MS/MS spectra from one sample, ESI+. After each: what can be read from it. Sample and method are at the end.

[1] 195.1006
[195.1031,1000] <precursor>;
[89.0603,579];
[141.0546,578] <C7H9O3+>;
[135.0458,533];
[137.0600,449] <C8H9O2+>;
[149.0960,420] <C10H13O+>;
[135.0805,414];
[109.0651,400] <C7H9O+>;
[107.0858,396] <C8H11+>;
[95.0497,390] <C6H7O+>;
[93.0703,367] <C7H9+>;
[99.0445,305] <C5H7O2+>;
[151.0753,300] <C9H11O2+>;
[179.0726,278];
[169.1338,250];
[151.0391,232] <C8H7O3+>;
[153.0909,206] <C9H13O2+>;
[177.0910,193] <C11H13O2+>;
[107.0506,173];
[121.1028,169];
[125.0614,168];
[133.0875,163];
[81.0712,160];
[123.0819,159];
[179.1091,151];
[79.0555,146];
[137.0977,142];
[97.1026,139]
-> Best ion formula, uncertain: C11H15O3+. A better scan would help confirm this. Elutes at 93 s.

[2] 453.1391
[139.0389,1000] <C7H7O3+>;
[123.0442,554] <C7H7O2+>;
[291.0858,240] <C15H15O6+>;
[165.0545,219] <C9H9O3+>;
[147.0459,105];
[140.0427,99];
[85.0298,88];
[207.0653,75] <C11H11O4+>;
[151.0409,51];
[292.0946,49];
[273.0805,46];
[127.0403,39];
[163.0411,39];
[124.0490,36];
[97.0296,33]
-> [M+H]+ of C21H24O11; a weak lead is Catechin 7-O-glucopyranoside, OCC1OC(Oc2cc(O)c3c(c2)OC(c2ccc(O)c(O)c2)C(O)C3)C(O)C(O)C1O or something close to it. Elutes at 91 s.
Structure candidates for C21H24O11 [M+H]+, most likely first: Catechin 7-O-glucopyranoside, OCC1OC(Oc2cc(O)c3c(c2)OC(c2ccc(O)c(O)c2)C(O)C3)C(O)C(O)C1O, p=0.50; Catechin-5-O-glucoside, OCC1OC(Oc2cc(O)cc3c2CC(O)C(c2ccc(O)c(O)c2)O3)C(O)C(O)C1O, p=0.17; Catechin 4'-O-glucopyranoside, OCC1OC(Oc2ccc(C3Oc4cc(O)cc(O)c4CC3O)cc2O)C(O)C(O)C1O, p=0.07; Catechin 3'-glucoside, OCC1OC(Oc2cc(C3Oc4cc(O)cc(O)c4CC3O)ccc2O)C(O)C(O)C1O, p=0.05; other, p=0.21

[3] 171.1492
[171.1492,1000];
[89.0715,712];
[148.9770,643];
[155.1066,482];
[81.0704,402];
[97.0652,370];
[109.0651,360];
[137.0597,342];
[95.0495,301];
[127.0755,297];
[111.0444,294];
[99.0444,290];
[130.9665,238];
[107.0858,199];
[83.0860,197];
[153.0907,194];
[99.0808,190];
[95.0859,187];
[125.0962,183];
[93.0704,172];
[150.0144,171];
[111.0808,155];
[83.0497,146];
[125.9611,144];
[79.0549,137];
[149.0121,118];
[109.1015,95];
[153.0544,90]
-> Best ion formula, uncertain: C9H19N2O+. Elutes at 90 s.

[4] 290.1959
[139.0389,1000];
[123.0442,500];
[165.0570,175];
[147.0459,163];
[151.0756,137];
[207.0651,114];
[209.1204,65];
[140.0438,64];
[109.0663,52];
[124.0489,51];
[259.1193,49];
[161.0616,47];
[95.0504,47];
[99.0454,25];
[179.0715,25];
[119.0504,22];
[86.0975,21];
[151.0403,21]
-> Not annotated. Elutes at 83 s.

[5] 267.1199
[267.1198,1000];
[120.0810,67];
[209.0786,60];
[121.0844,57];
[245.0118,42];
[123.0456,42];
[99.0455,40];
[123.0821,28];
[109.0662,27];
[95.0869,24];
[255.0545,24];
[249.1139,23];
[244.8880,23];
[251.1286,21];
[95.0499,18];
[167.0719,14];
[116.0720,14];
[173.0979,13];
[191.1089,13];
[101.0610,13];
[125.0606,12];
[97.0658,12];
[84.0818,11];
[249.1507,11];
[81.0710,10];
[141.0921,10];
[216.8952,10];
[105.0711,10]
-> Fragments with one fitting formula: 120.0810 C8H10N+. Elutes at 90 s.

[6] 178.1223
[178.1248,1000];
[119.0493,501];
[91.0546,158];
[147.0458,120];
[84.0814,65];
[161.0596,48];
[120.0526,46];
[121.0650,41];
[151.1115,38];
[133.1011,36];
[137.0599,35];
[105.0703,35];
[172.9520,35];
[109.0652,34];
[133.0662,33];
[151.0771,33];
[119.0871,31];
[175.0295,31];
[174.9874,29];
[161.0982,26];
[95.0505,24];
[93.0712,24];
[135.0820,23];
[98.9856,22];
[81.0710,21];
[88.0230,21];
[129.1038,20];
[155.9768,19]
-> Ranked ion formulas (unconfirmed): C11H16NO+ 0.50. Top candidate: [M+H]+ of C11H15NO. If C11H16NO+: fragment formulas: 151.1115 C10H15O+, 133.1011 C10H13+, 121.0650 C8H9O+, 119.0493 C8H7O+, 109.0652 C7H9O+, 105.0703 C8H9+, 91.0546 C7H7+, 84.0814 C5H10N+. Losses from the precursor: C3H9N to 119.0493. Elutes at 85 s.

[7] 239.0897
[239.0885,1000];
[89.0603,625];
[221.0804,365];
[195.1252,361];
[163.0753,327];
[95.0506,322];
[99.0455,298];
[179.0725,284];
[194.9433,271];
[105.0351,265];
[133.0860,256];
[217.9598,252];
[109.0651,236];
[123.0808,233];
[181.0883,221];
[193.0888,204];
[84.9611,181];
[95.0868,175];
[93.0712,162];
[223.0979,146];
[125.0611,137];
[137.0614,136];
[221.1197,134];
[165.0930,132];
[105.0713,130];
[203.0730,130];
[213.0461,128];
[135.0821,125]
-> Best ion formula, uncertain: C10H16NaO5+. Another ion of the same compound would help confirm this. Elutes at 80 s.

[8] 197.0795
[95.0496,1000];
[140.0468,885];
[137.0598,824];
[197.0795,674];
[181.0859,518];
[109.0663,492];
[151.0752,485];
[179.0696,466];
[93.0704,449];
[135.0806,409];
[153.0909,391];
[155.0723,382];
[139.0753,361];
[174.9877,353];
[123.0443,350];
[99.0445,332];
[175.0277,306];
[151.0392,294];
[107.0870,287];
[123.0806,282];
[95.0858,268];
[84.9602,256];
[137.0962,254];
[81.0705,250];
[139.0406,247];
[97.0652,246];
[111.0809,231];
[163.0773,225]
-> Losses from the precursor: H2O to 179.0696, CO2 to 153.0909, CH2O2 to 151.0752. Fragments with one fitting formula: 137.0962 C9H13O+, 123.0443 C7H7O2+, 111.0809 C7H11O+, 99.0445 C5H7O2+, 97.0652 C6H9O+, 95.0858 C7H11+, 95.0496 C6H7O+, 93.0704 C7H9+. Elutes at 76 s.

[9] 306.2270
[207.1378,1000] <C13H19O2+>;
[225.1482,839] <C13H21O3+>;
[143.1066,366] <C8H15O2+>;
[149.0980,315];
[101.0601,242] <C5H9O2+>;
[99.0447,206] <C5H7O2+>;
[226.1518,187];
[161.1322,138] <C12H17+>;
[111.0808,137] <C7H11O+>;
[125.0964,135];
[208.1450,133] <C13H20O2+•>;
[119.0871,121];
[167.1088,85];
[123.0821,81];
[179.1460,74];
[86.0977,67];
[95.0504,67];
[83.0502,63];
[109.0661,42];
[153.0923,41];
[189.1292,40];
[103.0400,40];
[121.1019,39];
[85.0297,38];
[127.0404,35];
[243.1616,35];
[107.0868,33];
[306.2288,31] <precursor>
-> Best ion formula, uncertain: C15H32NO5+. This spectrum alone may not be enough to confirm it. Elutes at 92 s.

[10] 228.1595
[116.0708,1000] <C5H10NO2+>;
[86.0970,572] <C5H12N+>;
[123.0806,464];
[165.0909,333] <C10H13O2+>;
[100.1124,69] <C6H14N+>;
[151.0390,65];
[166.0948,51];
[124.0840,50];
[109.0652,41] <C7H9O+>;
[167.1068,39];
[84.0449,38];
[117.0746,34];
[125.0612,31];
[85.0662,30];
[183.1155,30];
[99.0453,28];
[183.1031,28];
[114.0929,27];
[151.0772,27];
[200.9215,27];
[95.0504,27];
[109.1028,26];
[95.0868,24];
[181.0522,24];
[147.0821,24];
[93.0710,23];
[193.1254,23];
[81.0711,23]
-> C12H22NO3+; most likely C12H21NO3 as [M+H]+. No structure assigned. Elutes at 81 s.

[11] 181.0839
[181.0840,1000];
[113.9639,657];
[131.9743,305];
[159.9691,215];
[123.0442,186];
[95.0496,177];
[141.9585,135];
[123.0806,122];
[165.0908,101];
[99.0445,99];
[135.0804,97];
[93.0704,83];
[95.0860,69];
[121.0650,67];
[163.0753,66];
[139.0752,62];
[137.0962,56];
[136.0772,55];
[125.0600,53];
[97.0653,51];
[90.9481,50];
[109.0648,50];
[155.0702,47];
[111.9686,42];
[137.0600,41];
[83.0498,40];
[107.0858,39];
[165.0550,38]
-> Best ion formula, uncertain: C8H14NaO3+. This spectrum alone may not be enough to confirm it. Elutes at 74 s.

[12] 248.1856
[167.1066,1000] <C10H15O2+>;
[85.0653,542] <C5H9O+>;
[185.1172,344] <C10H17O3+>;
[99.0444,315] <C5H7O2+>;
[111.0806,265] <C7H11O+>;
[124.0872,206];
[195.1045,190];
[107.0869,185];
[149.0979,169];
[109.0662,159];
[125.0977,144];
[123.0823,117];
[121.1027,115];
[168.1104,93];
[95.0499,89] <C6H7O+>;
[81.0709,68] <C6H9+>;
[95.0866,58];
[153.0923,57];
[84.9610,55];
[226.9587,52];
[139.1129,50];
[213.1143,49];
[93.0709,44];
[192.9127,41];
[86.0974,41];
[97.0658,39];
[135.0817,39];
[209.0319,39]
-> C12H26NO4+; most likely C12H22O4 as [M+NH4]+. No structure assigned. Elutes at 83 s.

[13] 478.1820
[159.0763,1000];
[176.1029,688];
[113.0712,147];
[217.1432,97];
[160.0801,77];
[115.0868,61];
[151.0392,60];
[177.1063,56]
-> Ranked ion formulas (unconfirmed): C22H28N3O9+ 0.50. Top candidate: [M+H]+ of C22H27N3O9. If C22H28N3O9+: fragment formulas: 217.1432 C11H21O4+, 176.1029 C6H14N3O3+, 159.0763 C6H11N2O3+, 151.0392 C8H7O3+, 115.0868 C5H11N2O+, 113.0712 C5H9N2O+. Elutes at 86 s.

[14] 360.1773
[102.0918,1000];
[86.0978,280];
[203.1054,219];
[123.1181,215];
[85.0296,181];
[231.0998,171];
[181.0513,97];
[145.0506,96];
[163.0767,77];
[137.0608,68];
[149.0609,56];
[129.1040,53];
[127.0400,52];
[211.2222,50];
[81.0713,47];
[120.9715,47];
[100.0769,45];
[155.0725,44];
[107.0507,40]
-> Fragments with one fitting formula: 145.0506 C7H5N4+, 102.0918 C5H12NO+. Elutes at 80 s.

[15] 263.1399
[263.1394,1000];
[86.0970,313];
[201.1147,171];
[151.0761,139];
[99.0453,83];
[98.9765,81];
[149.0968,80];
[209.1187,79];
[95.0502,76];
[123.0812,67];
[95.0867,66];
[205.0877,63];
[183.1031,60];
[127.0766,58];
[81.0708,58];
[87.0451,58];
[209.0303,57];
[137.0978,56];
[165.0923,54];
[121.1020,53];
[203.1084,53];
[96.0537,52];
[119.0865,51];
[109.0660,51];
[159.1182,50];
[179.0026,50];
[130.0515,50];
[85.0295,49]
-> Best ion formula, uncertain: C14H19N2O3+. A better scan would help confirm this. Elutes at 84 s.

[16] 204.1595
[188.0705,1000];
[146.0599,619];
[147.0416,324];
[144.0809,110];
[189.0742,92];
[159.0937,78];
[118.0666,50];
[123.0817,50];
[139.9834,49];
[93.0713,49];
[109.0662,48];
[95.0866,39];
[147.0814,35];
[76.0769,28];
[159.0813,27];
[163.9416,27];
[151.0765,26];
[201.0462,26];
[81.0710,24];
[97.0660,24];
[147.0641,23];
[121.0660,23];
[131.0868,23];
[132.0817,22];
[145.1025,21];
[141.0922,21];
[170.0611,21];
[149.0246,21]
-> Best ion formula, uncertain: C10H22NO3+. This spectrum alone may not be enough to confirm it. Some main peaks are unassigned, so the spectrum may be mixed. Elutes at 87 s.

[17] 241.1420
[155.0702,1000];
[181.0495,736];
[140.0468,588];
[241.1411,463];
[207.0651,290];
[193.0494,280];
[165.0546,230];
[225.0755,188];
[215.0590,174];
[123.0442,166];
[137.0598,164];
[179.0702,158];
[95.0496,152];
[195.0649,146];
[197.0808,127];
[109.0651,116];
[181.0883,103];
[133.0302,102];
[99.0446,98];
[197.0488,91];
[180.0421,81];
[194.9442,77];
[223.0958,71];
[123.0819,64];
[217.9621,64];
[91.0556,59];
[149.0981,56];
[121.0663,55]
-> Fragments with one fitting formula: 155.0702 C8H11O3+, 123.0442 C7H7O2+, 109.0651 C7H9O+, 95.0496 C6H7O+. Elutes at 79 s.

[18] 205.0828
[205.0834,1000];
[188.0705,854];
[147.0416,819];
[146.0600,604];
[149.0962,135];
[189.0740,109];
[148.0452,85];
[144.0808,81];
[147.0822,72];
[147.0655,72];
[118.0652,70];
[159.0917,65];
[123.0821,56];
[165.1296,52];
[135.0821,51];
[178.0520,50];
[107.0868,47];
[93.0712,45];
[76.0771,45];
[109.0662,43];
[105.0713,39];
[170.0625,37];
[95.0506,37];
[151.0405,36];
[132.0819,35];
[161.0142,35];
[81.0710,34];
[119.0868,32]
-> Best ion formula, uncertain: C10H14NaO3+. Elutes at 84 s.

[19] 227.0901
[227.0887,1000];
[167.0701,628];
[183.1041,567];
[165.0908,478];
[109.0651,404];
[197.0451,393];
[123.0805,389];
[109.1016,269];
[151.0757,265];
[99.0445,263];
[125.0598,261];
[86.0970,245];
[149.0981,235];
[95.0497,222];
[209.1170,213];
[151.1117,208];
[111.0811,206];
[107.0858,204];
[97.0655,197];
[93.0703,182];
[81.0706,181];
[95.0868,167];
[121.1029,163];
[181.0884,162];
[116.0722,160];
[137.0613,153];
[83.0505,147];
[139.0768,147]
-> Losses from the precursor: C2H4O2 to 167.0701. Fragments with one fitting formula: 151.1117 C10H15O+, 151.0757 C9H11O2+, 125.0598 C7H9O2+, 111.0811 C7H11O+, 109.1016 C8H13+, 109.0651 C7H9O+, 107.0858 C8H11+, 99.0445 C5H7O2+, 95.0497 C6H7O+, 93.0703 C7H9+. Elutes at 93 s.

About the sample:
Organism: Homo sapiens
Mass spectrometer: Q Exactive
Preparation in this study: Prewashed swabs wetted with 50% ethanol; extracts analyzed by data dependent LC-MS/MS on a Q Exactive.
Material: skin and surface swab
Extract: 50% ethanol swab
Title: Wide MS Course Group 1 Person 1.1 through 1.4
